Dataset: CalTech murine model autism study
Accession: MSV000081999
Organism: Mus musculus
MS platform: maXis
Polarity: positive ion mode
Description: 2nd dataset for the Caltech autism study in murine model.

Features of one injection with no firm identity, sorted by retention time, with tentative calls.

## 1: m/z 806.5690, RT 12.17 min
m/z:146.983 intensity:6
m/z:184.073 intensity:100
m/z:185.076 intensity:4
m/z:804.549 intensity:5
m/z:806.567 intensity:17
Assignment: Likely formula C46H80NO8P ([M+H]+, ion C46H81NO8P+). Likely class: Glycerophospholipids. Confidence 0.90.
Annotated peaks: 146.983 C4H4O4P+; 184.073 C5H15NO4P+; 806.567 C46H81NO8P+ precursor

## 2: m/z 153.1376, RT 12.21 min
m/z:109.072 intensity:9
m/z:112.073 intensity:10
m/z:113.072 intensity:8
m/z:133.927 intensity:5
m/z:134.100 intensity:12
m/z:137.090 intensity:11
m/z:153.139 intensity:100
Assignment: Tentative composition C9H17N2+. This scan alone may not settle the call.

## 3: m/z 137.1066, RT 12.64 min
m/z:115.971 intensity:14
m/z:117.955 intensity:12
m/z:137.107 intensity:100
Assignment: Tentative composition C8H13N2+. This scan alone may not settle the call.

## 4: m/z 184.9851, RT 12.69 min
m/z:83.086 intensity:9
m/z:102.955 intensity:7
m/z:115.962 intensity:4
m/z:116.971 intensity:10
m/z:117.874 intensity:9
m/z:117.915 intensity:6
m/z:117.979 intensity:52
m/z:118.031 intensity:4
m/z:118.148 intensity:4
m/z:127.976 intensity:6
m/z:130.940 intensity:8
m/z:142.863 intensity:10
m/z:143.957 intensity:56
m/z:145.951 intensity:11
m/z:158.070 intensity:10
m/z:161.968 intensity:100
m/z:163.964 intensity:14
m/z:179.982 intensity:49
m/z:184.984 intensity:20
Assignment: Reads as inorganic or metal-containing ion. Confidence 0.80.

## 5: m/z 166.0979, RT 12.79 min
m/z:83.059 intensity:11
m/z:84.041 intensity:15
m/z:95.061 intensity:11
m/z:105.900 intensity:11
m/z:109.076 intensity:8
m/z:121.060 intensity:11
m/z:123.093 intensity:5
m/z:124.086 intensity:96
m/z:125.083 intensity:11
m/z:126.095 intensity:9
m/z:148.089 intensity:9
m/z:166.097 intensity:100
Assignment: Likely formula C8H11N3O ([M+H]+, ion C8H12N3O+). This scan alone may not settle the call. Confidence 0.83.
Ranked candidates for C8H11N3O [M+H]+: N-(2,5-dimethylpyrimidin-4-yl)acetamide, CC(=O)Nc1nc(C)ncc1C (in silico) (0.06); CC(=O)Nc1cnc(C)nc1C (in silico) (0.05); 1-(4,6-dimethyl-1,3,5-triazin-2-yl)propan-2-one, CC(=O)Cc1nc(C)nc(C)n1 (0.03); none of these (0.86)
Annotated peaks: 95.061 C5H7N2+ (C3H5NO lost); 109.076 C6H9N2+ (C2H3NO lost); 124.086 C6H10N3+ (C2H2O lost); 166.097 C8H12N3O+ precursor

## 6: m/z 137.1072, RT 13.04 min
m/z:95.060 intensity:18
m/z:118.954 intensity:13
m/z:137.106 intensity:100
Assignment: Likely formula C8H12N2 ([M+H]+, ion C8H13N2+). This scan alone may not settle the call. Confidence 0.75.
Ranked candidates for C8H12N2 [M+H]+: Cc1cc(N)c(N)cc1C (0.25); NCc1cccc(CN)c1 (0.05); 2,5-dimethyl-p-phenylenediamine, Cc1cc(N)c(C)cc1N (0.03); 4-(2-aminoethyl)aniline, NCCc1ccc(N)cc1 (0.03); none of these (0.64)
Annotated peaks: 95.060 C5H7N2+ (C3H6 lost); 137.106 C8H13N2+ precursor

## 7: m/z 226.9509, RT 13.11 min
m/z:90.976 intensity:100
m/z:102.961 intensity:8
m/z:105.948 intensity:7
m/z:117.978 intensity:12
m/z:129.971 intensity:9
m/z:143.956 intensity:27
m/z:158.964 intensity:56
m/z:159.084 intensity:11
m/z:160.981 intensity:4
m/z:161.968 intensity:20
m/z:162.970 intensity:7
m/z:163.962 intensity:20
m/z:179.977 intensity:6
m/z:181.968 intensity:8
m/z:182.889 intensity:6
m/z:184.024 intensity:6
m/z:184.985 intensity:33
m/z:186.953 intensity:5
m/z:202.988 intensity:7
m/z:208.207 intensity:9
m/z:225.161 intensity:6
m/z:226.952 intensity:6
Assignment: Reads as inorganic or metal-containing ion. This scan alone may not settle the call. Confidence 0.78.

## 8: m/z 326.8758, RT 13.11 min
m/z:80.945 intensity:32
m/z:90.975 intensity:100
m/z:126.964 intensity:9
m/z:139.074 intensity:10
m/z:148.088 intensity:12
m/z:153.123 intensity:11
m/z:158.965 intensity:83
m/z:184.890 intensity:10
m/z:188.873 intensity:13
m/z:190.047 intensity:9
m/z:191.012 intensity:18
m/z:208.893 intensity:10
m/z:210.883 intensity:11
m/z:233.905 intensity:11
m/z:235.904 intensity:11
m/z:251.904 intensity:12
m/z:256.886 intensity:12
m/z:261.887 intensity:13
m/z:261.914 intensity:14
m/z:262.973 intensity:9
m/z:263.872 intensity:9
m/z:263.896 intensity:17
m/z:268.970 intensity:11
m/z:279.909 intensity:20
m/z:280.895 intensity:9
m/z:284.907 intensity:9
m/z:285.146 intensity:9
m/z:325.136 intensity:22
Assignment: Reads as inorganic or metal-containing ion. This scan alone may not settle the call. Confidence 0.74.
